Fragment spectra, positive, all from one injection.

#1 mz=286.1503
INTENSE [above 50% of base peak]: 70.066 [C4H8N+], 286.152 [C11H20N5O4+ (precursor)] | MODERATE [10-50%]: 72.081 [C4H10N+], 84.045 [C4H6NO+], 84.081 [C5H10N+], 86.097 [C5H12N+], 116.071 [C5H10NO2+ (C6H10N4O2 lost)], 127.087 [C6H11N2O+ (C5H9N3O3 lost)], 129.102 [C6H13N2O+ (C5H7N3O3 lost)] | FAINT [below 10%]: 60.045, 71.069, 74.060, 86.060 [C4H8NO+], 110.071 [C5H8N3+ (C6H12N2O4 lost)], 112.087 [C5H10N3+ (C6H10N2O4 lost)], 115.087 [C5H11N2O+ (C6H9N3O3 lost)], 120.081, 129.066, 143.118, 147.113, 154.061 [C6H8N3O2+ (C5H12N2O2 lost)], 155.082 [C7H11N2O2+ (C4H9N3O2 lost)], 158.093, 169.134, 173.092 [C7H13N2O3+ (C4H7N3O lost)], 175.119 [C6H15N4O2+ (C5H5NO2 lost)], 181.097, 183.149 [C10H19N2O+ (CHN3O3 lost)], 209.092, 226.119, 227.103 [C10H15N2O4+ (CH5N3 lost)], 229.155, 251.114, 252.098, 268.141, 269.126 [C11H17N4O4+ (NH3 lost)]
C11H20N5O4+; most likely C11H19N5O4 as [M+H]+. No structure assigned. Retention time: 67 s.

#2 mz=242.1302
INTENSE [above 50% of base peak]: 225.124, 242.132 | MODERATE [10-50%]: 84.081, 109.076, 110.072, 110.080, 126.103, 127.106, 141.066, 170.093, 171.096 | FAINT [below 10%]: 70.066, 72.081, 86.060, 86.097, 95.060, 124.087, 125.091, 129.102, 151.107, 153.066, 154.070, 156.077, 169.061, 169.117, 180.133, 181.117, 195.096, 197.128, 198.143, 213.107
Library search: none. No formula scored well. Low-mass fragments fit 109.076 C6H9N2+, 86.060 C4H8NO+, 84.081 C5H10N+, 70.066 C4H8N+. Retention time: 65 s.

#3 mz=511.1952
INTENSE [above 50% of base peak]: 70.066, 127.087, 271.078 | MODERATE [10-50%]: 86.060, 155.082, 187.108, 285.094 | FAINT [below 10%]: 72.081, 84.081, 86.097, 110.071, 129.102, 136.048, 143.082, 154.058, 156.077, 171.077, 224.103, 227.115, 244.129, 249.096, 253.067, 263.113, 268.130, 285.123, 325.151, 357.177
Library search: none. No formula scored well. Low-mass fragments fit 155.082 C7H11N2O2+, 127.087 C6H11N2O+, 110.071 C5H8N3+, 86.060 C4H8NO+, 84.081 C5H10N+, 70.066 C4H8N+. Possible markers: 70.066 (proline immonium). Retention time: 65 s.

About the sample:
Source given for the study: 818|Bacteroides thetaiotaomicron
Mass spectrometer: Q Exactive
Study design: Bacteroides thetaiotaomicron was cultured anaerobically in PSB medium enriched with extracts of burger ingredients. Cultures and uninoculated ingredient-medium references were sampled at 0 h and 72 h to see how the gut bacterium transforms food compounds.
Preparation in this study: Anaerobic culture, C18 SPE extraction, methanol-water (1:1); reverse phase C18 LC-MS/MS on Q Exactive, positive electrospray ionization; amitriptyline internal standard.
Extract: C18 SPE, methanol-water (1:1)
Medium: PSB
Treatment: Beef extract
Method: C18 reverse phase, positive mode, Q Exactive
Time: 72 h
Title: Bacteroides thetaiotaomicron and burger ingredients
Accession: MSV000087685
